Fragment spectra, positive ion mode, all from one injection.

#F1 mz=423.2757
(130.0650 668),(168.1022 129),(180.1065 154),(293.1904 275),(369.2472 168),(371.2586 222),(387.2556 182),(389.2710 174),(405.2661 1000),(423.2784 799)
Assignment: Composition C24H39O6+; not identified further. A better scan would help confirm this. Confidence 0.95. Elutes at 332 s.
Peaks: 293.1904 = C21H25O+ | 369.2472 = C24H33O3+ | 387.2556 = C24H35O4+ | 405.2661 = C24H37O5+ | 423.2784 = C24H39O6+ (precursor)

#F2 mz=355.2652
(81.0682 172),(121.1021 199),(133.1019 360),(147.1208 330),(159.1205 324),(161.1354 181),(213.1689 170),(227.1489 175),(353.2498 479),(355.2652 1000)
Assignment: Ion formula probably C24H35O2+. Elutes at 332 s.

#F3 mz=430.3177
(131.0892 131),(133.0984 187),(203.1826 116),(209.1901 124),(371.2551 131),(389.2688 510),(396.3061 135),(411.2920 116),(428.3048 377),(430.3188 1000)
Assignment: Composition C23H44NO6+; not identified further. A better scan would help confirm this. Elutes at 332 s.

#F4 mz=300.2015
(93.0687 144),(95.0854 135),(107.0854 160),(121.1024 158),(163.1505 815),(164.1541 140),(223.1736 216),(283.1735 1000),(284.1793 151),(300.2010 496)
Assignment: Ion formula probably C16H30NO2S+. A better scan would help confirm this. Confidence 0.74. Elutes at 333 s.
Peaks: 93.0687 = C7H9+ | 95.0854 = C7H11+ | 107.0854 = C8H11+ | 121.1024 = C9H13+ | 163.1505 = C12H19+ | 223.1736 = C14H23O2+ | 283.1735 = C16H27O2S+ | 300.2010 = C16H30NO2S+ (precursor)

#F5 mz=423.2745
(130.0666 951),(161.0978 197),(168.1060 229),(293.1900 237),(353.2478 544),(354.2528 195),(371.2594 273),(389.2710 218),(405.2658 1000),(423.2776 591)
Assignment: Composition C24H39O6+; not identified further. A better scan would help confirm this. Elutes at 333 s.

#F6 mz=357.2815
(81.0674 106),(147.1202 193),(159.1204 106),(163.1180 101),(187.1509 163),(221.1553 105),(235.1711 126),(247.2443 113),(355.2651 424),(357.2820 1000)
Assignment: Ion formula probably C24H37O2+. Elutes at 333 s.

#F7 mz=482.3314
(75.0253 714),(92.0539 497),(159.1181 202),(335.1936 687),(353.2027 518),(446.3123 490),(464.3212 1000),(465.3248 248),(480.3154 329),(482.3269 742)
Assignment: Mass differences fit H2O to 464.3212, 2 H2O to 446.3123. Ranked ion formulas (unconfirmed): C27H48NO4S+ 0.57; C30H44NO4+ 0.43. Top candidate: [M+H]+ of C27H47NO4S. If C27H48NO4S+: assigned ions: 464.3212 C27H46NO3S+, 446.3123 C27H44NO2S+, 159.1181 C12H15+, 92.0539 C3H10NS+. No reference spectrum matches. Elutes at 334 s.

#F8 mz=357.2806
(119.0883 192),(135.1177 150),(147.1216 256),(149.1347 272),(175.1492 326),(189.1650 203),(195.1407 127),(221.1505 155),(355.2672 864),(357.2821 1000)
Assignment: Composition C24H37O2+; not identified further. Elutes at 334 s.

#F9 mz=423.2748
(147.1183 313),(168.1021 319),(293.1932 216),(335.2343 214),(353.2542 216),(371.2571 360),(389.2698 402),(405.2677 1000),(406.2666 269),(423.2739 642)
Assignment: Composition C24H39O6+; not identified further. A better scan would help confirm this. Confidence 0.95. Elutes at 334 s.
Peaks: 147.1183 = C11H15+ | 293.1932 = C21H25O+ | 405.2677 = C24H37O5+

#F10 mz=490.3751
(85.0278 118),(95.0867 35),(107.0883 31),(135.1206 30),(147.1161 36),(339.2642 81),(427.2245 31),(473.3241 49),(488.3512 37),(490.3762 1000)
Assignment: Low-mass fragments fit 95.0867 C7H11+. No formula scored well. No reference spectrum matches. Elutes at 335 s.

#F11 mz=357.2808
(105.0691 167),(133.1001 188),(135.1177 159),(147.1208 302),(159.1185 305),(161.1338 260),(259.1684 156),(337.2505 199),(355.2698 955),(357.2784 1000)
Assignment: Ion formula probably C24H37O2+. Elutes at 335 s.

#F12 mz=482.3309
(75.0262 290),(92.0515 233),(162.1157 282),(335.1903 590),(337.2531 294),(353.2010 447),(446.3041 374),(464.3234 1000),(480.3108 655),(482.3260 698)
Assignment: Mass differences fit H2O to 464.3234. Ranked ion formulas (unconfirmed): C30H44NO4+ 0.75. If C30H44NO4+: main product ions: 464.3234 C30H42NO3+, 446.3041 C30H40NO2+, 337.2531 C24H33O+, 92.0515 C6H6N+. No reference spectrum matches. Elutes at 337 s.

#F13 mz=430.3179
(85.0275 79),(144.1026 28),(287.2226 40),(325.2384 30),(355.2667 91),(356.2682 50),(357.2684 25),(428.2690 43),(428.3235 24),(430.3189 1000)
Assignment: Composition C23H44NO6+; not identified further. A better scan would help confirm this. Elutes at 344 s.

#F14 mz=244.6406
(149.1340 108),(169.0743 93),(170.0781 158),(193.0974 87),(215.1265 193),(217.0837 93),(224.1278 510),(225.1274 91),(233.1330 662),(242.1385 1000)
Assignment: No formula scored well. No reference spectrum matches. Elutes at 344 s.

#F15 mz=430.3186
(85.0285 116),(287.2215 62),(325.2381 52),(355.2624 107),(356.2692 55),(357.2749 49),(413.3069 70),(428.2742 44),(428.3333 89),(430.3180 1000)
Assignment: Composition C23H44NO6+; not identified further. A better scan would help confirm this. Elutes at 346 s.

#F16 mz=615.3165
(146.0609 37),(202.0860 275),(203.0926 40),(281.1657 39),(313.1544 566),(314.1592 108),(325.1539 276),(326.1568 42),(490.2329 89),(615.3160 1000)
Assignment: [M+Na]+ of C33H44N4O6, probably Urobilinogen, CCC1=C(C)C(Cc2[nH]c(Cc3[nH]c(CC4NC(=O)C(C)=C4CC)c(C)c3CCC(=O)O)c(CCC(=O)O)c2C)NC1=O. Class: Tetrapyrroles and derivatives. Confidence 0.71. Elutes at 348 s.
Ranked candidates for C33H44N4O6 [M+Na]+: Urobilinogen, CCC1=C(C)C(Cc2[nH]c(Cc3[nH]c(CC4NC(=O)C(C)=C4CC)c(C)c3CCC(=O)O)c(CCC(=O)O)c2C)NC1=O (0.71) | CCC1=C(C)C(Cc2[nH]c(Cc3[nH]c(CC4NC(=O)C(CC)=C4C)c(C)c3CCC(=O)O)c(CCC(=O)O)c2C)NC1=O (0.08) | other (0.21)
Peaks: 146.0609 = C9H8NO+

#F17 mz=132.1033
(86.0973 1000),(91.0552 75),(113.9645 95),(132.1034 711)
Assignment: [M+H]+ of C6H13NO2; a weak lead is Leucine, CC(C)CC(N)C(=O)O or something close to it. Class: Carboxylic acids and derivatives. Confidence 0.60. Elutes at 349 s.
Ranked candidates for C6H13NO2 [M+H]+: Leucine, CC(C)CC(N)C(=O)O (0.60) | Isoleucine, CCC(C)C(N)C(=O)O (0.06) | other (0.34)
Peaks: 86.0973 = C5H12N+ | 132.1034 = C6H14NO2+ (precursor)

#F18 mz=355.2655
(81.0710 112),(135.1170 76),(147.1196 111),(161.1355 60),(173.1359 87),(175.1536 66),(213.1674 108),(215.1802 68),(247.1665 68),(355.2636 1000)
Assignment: Ion formula probably C24H35O2+. Confidence 0.59. Elutes at 350 s.
Peaks: 81.0710 = C6H9+ | 135.1170 = C10H15+ | 147.1196 = C11H15+ | 161.1355 = C12H17+ | 213.1674 = C16H21+ | 215.1802 = C16H23+ | 355.2636 = C24H35O2+ (precursor)

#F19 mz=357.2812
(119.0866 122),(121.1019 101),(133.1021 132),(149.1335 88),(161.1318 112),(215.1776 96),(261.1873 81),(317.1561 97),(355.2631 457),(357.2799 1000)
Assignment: Ion formula probably C24H37O2+. Confidence 0.81. Elutes at 351 s.
Peaks: 119.0866 = C9H11+ | 121.1019 = C9H13+ | 133.1021 = C10H13+ | 149.1335 = C11H17+ | 161.1318 = C12H17+ | 261.1873 = C17H25O2+ | 357.2799 = C24H37O2+ (precursor)

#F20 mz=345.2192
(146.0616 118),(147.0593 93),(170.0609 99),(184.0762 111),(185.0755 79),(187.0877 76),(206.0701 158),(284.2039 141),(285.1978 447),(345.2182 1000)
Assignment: Ion C20H29N2O3+, likely [M+H]+ of C20H28N2O3; structure open. Confidence 0.80. Elutes at 352 s.
Peaks: 146.0616 = C9H8NO+ | 170.0609 = C11H8NO+ | 184.0762 = C12H10NO+ | 187.0877 = C11H11N2O+ | 284.2039 = C19H26NO+ | 285.1978 = C18H25N2O+ | 345.2182 = C20H29N2O3+ (precursor)

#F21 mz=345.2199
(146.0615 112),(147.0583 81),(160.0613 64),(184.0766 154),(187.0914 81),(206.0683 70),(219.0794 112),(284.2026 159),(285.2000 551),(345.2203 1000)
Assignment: Ion C20H29N2O3+, likely [M+H]+ of C20H28N2O3; structure open. A better scan would help confirm this. Confidence 0.80. Elutes at 353 s.
Peaks: 146.0615 = C9H8NO+ | 147.0583 = C8H7N2O+ | 184.0766 = C12H10NO+ | 219.0794 = C11H11N2O3+ | 284.2026 = C19H26NO+ | 285.2000 = C18H25N2O+ | 345.2203 = C20H29N2O3+ (precursor)

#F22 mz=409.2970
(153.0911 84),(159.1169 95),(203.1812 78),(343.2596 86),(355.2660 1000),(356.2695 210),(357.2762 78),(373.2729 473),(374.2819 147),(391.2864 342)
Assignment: Likely Muricholic acid, CC(CCC(=O)O)C1CCC2C3C(O)C(O)C4CC(O)CCC4(C)C3CCC12C or a close isomer (C24H40O5, [M+H]+). Confidence 0.75. Elutes at 358 s.
Ranked candidates for C24H40O5 [M+H]+: Muricholic acid, CC(CCC(=O)O)C1CCC2C3C(O)C(O)C4CC(O)CCC4(C)C3CCC12C (0.17) | 3alpha,11beta,12beta-Trihydroxy-5beta-cholan-24-oic Acid, CC(CCC(=O)O)C1CCC2C3CCC4CC(O)CCC4(C)C3C(O)C(O)C12C (0.04) | 3beta,5alpha,6beta-Trihydroxycholan-24-oic Acid, CC(CCC(=O)O)C1CCC2C3CC(O)C4(O)CC(O)CCC4(C)C3CCC12C (0.03) | other (0.76)
Peaks: 153.0911 = C9H13O2+ | 159.1169 = C12H15+ | 203.1812 = C15H23+ | 355.2660 = C24H35O2+ | 373.2729 = C24H37O3+ | 391.2864 = C24H39O4+

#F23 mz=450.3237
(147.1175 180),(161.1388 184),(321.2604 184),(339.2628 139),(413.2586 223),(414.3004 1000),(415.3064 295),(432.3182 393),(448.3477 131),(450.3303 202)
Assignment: Composition C26H44NO5+; not identified further. Class: Steroids and steroid derivatives. Confidence 0.98. Elutes at 359 s.
Ranked candidates for C26H43NO5 [M+H]+: glycodeoxycholic acid, CC(CCC(=O)NCC(=O)O)C1CCC2C3CCC4CC(O)CCC4(C)C3CC(O)C12C (0.26) | CC(CCC(=O)NCC(=O)O)C1CCC2C3C(O)CC4C(O)CCCC4(C)C3CCC12C (0.03) | other (0.71)
Peaks: 147.1175 = C11H15+ | 321.2604 = C24H33+ | 414.3004 = C26H40NO3+ | 432.3182 = C26H42NO4+

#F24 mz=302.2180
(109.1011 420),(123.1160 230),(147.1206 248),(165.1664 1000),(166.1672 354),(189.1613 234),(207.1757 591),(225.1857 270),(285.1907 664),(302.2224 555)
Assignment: Mass differences fit NH3 to 285.1907. Low-mass fragments fit 165.1664 C12H21+. No formula scored well. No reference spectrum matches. Elutes at 360 s.

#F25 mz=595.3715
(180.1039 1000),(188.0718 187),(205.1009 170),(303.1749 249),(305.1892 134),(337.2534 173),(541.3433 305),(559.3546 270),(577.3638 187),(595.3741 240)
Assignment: Ion formula probably C35H51N2O6+. Confidence 0.65. Elutes at 366 s.
Peaks: 180.1039 = C10H14NO2+ | 188.0718 = C11H10NO2+ | 541.3433 = C35H45N2O3+ | 559.3546 = C35H47N2O4+ | 577.3638 = C35H49N2O5+ | 595.3741 = C35H51N2O6+ (precursor)

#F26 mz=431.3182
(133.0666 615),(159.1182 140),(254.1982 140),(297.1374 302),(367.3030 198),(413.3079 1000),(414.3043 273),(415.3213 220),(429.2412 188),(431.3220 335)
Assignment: Ion formula probably C27H43O4+. Elutes at 366 s.

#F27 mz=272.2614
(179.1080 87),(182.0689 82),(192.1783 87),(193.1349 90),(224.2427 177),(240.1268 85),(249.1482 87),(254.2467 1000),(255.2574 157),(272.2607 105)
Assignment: Ion C16H34NO2+, likely [M+H]+ of C16H33NO2; structure open. A better scan would help confirm this. Confidence 0.92. Elutes at 369 s.
Peaks: 192.1783 = C13H22N+ | 254.2467 = C16H32NO+ | 272.2607 = C16H34NO2+ (precursor)

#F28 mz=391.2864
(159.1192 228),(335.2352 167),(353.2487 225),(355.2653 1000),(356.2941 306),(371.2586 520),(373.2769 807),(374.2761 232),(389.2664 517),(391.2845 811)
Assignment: Ion C24H39O4+, likely [M+H]+ of C24H38O4; structure open. Class: Steroids and steroid derivatives. Confidence 0.83. Elutes at 369 s.
Peaks: 159.1192 = C12H15+ | 355.2653 = C24H35O2+ | 373.2769 = C24H37O3+ | 391.2845 = C24H39O4+ (precursor)

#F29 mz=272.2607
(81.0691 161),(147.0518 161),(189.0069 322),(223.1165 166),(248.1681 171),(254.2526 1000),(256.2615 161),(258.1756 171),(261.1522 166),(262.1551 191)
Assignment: Ion formula probably C16H34NO2+. Some main peaks are unassigned, so the spectrum may be mixed. Elutes at 370 s.

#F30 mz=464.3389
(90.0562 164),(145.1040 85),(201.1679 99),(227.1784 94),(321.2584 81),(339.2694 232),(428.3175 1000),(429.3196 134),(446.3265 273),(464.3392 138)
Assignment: Ion C27H46NO5+, likely [M+H]+ of C27H45NO5; structure open. Class: Steroids and steroid derivatives. Confidence 0.81. Elutes at 370 s.
Ranked candidates for C27H45NO5 [M+H]+: Sarcoursodeoxycholic acid, CC(CCC(=O)N(C)CC(=O)O)C1CCC2C3C(O)CC4CC(O)CCC4(C)C3CCC12C (0.11) | CC(CCC(=O)NCCC(=O)O)C1CCC2C3CC(O)C4CC(O)CCC4(C)C3CCC12C (in silico) (0.04) | other (0.85)
Peaks: 90.0562 = C3H8NO2+ | 145.1040 = C11H13+ | 227.1784 = C17H23+ | 321.2584 = C24H33+ | 339.2694 = C24H35O+ | 428.3175 = C27H42NO3+ | 446.3265 = C27H44NO4+ | 464.3392 = C27H46NO5+ (precursor)

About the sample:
Species: Mus musculus
Acquired on: maXis
Extract: ethanol-water (9:1)
Genotype: Cd8a knockout
Material: feces
Method: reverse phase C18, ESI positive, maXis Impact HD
Antibiotics: none
Health: NASH, HCC, CD8KO
Strain: C57Bl/6
Treatment: high-fat diet
Time: 11 months
Study: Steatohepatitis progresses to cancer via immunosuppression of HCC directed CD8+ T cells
